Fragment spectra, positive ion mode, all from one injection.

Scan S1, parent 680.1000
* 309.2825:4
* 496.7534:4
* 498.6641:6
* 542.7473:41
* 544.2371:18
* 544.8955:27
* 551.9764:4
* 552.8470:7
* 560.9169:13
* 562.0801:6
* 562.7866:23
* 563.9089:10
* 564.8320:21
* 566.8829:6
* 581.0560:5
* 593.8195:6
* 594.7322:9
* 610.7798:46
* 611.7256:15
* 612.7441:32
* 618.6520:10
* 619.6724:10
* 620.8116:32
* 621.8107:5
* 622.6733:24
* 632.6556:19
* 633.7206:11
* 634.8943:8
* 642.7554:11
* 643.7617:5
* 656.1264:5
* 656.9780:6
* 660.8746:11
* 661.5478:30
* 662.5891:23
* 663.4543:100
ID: Likely inorganic or metal-containing ion. Observed at 63.4 min.

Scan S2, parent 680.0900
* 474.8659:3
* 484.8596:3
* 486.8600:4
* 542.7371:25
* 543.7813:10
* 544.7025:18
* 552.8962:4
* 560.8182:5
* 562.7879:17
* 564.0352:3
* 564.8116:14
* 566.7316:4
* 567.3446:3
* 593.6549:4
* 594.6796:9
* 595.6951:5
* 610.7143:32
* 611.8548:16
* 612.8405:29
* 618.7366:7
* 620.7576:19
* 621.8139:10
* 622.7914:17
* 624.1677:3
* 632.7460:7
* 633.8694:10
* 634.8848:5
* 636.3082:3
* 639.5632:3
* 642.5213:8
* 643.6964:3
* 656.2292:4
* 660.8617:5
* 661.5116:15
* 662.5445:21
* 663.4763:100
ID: Likely inorganic or metal-containing ion. Observed at 63.6 min.

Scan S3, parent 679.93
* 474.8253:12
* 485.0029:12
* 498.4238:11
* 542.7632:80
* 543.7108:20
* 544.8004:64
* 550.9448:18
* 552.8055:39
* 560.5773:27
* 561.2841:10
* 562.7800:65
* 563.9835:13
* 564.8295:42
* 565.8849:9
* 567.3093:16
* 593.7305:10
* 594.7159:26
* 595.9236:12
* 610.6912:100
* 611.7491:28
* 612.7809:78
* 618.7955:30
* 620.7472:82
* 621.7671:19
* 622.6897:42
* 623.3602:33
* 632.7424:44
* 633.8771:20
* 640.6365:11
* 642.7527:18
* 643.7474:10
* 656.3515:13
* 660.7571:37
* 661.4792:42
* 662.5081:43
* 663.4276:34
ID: Likely inorganic or metal-containing ion. Observed at 63.5 min.

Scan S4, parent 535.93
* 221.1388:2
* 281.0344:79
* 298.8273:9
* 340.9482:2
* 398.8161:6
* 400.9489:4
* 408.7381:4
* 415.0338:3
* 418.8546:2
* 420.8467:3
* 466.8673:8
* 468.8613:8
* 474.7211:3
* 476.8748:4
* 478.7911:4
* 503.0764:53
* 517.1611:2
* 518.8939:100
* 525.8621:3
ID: Likely inorganic or metal-containing ion. Observed at 64.2 min.

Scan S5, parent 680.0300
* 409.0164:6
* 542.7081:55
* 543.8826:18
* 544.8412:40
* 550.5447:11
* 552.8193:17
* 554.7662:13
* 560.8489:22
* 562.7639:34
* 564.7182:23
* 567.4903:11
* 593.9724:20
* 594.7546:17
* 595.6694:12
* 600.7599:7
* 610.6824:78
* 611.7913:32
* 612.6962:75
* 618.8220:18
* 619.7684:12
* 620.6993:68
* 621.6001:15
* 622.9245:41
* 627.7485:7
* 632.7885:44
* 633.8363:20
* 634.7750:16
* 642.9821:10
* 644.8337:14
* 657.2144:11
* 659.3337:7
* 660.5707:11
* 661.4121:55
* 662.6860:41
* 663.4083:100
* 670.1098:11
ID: Likely inorganic or metal-containing ion. Observed at 63.4 min.

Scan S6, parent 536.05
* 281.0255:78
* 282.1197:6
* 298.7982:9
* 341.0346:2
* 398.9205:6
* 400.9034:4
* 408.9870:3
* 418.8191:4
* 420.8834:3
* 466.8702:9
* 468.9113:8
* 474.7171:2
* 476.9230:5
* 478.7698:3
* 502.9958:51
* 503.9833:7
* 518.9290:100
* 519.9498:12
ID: Likely inorganic or metal-containing ion. Observed at 63.7 min.

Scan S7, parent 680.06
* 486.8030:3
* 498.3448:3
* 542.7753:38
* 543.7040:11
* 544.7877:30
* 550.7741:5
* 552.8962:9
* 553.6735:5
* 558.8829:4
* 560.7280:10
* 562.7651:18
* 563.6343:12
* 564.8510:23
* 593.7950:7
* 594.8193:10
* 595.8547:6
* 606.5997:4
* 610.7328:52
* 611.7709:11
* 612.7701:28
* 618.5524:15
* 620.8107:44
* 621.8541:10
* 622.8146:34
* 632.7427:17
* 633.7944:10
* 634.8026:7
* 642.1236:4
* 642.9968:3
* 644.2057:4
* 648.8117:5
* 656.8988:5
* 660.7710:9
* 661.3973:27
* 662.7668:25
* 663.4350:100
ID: Likely inorganic or metal-containing ion. Observed at 63.2 min.

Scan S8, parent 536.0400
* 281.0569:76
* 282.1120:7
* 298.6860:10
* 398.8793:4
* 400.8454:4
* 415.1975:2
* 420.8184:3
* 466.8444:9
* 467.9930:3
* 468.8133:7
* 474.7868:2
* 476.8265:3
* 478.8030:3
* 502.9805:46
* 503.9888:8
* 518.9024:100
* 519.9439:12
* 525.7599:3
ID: Likely inorganic or metal-containing ion. Observed at 63.9 min.

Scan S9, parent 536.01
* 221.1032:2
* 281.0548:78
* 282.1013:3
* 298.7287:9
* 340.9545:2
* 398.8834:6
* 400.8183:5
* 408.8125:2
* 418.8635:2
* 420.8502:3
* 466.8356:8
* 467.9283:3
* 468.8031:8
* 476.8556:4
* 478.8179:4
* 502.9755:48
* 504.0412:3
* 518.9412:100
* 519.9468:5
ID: Likely inorganic or metal-containing ion. Observed at 63.6 min.

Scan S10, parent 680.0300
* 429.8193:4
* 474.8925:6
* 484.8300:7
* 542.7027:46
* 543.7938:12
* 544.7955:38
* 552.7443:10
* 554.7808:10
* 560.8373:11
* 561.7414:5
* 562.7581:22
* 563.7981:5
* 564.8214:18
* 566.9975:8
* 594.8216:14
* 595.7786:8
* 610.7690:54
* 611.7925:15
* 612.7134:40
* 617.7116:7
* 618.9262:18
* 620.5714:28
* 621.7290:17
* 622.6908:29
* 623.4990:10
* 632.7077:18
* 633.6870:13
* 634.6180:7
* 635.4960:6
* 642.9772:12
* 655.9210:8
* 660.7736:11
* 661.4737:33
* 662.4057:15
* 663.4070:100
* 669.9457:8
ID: Likely inorganic or metal-containing ion. Observed at 64.0 min.

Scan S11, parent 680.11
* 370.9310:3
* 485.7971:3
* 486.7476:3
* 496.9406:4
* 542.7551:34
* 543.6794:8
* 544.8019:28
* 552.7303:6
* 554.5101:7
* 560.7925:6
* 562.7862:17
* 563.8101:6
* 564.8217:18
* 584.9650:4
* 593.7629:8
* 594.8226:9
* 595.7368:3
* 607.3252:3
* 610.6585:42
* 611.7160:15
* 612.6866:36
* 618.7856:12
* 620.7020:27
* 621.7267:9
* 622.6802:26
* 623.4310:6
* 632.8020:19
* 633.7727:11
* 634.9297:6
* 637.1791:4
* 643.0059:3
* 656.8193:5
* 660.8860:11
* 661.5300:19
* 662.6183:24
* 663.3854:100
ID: Likely inorganic or metal-containing ion. Observed at 63.8 min.

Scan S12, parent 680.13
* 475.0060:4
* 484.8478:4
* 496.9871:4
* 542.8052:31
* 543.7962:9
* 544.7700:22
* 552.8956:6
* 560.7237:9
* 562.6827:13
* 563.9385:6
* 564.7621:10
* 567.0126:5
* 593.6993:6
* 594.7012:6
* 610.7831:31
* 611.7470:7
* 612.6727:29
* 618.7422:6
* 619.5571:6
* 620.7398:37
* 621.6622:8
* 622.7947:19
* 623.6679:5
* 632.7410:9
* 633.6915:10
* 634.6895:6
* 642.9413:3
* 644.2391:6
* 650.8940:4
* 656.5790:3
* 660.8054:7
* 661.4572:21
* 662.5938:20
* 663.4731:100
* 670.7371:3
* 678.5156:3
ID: Likely inorganic or metal-containing ion. Observed at 63.8 min.

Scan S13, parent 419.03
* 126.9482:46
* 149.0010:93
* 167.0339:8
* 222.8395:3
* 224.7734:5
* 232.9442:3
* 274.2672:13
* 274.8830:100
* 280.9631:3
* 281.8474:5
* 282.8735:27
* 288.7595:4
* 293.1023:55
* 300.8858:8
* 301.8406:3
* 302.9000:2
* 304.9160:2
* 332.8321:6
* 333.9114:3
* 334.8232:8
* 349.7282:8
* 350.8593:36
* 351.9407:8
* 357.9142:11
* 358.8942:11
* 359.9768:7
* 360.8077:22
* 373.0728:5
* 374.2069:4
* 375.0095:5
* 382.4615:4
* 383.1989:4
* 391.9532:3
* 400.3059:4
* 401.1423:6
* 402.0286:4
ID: Likely inorganic or metal-containing ion. Observed at 64.0 min.

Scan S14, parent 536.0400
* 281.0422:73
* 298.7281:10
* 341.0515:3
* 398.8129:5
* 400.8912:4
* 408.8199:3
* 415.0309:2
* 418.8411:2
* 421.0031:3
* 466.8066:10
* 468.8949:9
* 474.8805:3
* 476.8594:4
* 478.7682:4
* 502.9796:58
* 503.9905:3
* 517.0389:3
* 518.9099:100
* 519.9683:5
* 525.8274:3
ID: Likely inorganic or metal-containing ion. Observed at 63.1 min.

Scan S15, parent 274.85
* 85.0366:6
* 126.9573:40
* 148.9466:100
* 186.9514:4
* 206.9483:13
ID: Likely inorganic or metal-containing ion. Observed at 63.4 min.

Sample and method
Organism: Prochlorococcus marinus
MS platform: LTQ XL
Preparation in this study: Total lipid extract of culture; LTQ XL mass spectrometry, positive ion mode.
Run details: material: culture cells; strain: MIT 9215; extract: total lipid extract; method: LTQ XL, positive mode
Study: Prochlorococcus marinus str. MIT 9215 TLE positive mode
